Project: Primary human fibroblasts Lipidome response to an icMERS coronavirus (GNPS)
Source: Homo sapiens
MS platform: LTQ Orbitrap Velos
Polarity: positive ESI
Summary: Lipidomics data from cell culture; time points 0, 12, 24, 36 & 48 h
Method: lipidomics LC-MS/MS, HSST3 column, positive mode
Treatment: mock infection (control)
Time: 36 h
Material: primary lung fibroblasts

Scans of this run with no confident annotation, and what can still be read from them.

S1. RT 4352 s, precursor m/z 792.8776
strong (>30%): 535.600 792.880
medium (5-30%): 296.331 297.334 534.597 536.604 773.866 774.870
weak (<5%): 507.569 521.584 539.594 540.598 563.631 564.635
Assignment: Tentative composition C54H112NO+. The selected precursor is its M+2 isotope peak.

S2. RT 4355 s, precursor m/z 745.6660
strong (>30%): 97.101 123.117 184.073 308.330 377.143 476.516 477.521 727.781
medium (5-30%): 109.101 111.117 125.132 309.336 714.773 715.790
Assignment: Low-mass fragments fit 125.132 C9H17+, 123.117 C9H15+, 111.117 C8H15+, 109.101 C8H13+, 97.101 C7H13+. No confident formula. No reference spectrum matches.

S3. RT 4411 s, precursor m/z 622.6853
strong (>30%): 300.326 [C19H42NO+] 622.690 [precursor]
medium (5-30%): 282.315 [C19H40N+]
weak (<5%): 296.331 310.347 338.378 [C23H48N+]
Assignment: Tentative composition C42H88NO+. Confidence 0.67.

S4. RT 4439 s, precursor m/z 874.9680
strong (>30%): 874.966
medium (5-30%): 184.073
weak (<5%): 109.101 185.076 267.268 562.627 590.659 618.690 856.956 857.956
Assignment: Mass differences fit H2O to 856.956. Low-mass fragments fit 109.101 C8H13+. No confident formula. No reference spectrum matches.

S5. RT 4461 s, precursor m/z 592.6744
strong (>30%): 592.674 [precursor]
weak (<5%): 284.331 [C19H42N+] 340.393 [C23H50N+]
Assignment: The ion is C41H86N+. This scan alone may not settle the call. Confidence 0.94.
Chance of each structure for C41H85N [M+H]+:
- N-methyl-N-octadecyl-4-octyltetradecan-1-amine, CCCCCCCCCCCCCCCCCCN(C)CCCC(CCCCCCCC)CCCCCCCCCC, p=6%
- N-methyl-N-octadecyldocosan-1-amine, CCCCCCCCCCCCCCCCCCCCCCN(C)CCCCCCCCCCCCCCCCCC, p=4%
- other, p=90%

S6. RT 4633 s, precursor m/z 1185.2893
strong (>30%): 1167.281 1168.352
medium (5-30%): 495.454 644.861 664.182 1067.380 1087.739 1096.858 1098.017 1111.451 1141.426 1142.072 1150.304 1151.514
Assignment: Tentative composition C54H57O30+.

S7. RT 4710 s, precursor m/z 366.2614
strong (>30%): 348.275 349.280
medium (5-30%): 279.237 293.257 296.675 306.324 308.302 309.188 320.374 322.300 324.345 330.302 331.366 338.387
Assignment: Tentative composition C21H36NO4+. This scan alone may not settle the call. Much of the strong signal is not assigned to this ion.

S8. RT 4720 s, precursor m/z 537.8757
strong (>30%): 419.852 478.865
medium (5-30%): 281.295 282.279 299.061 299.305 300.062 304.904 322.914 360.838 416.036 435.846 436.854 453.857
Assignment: Reads as inorganic or metal-containing ion. Confidence 0.80.
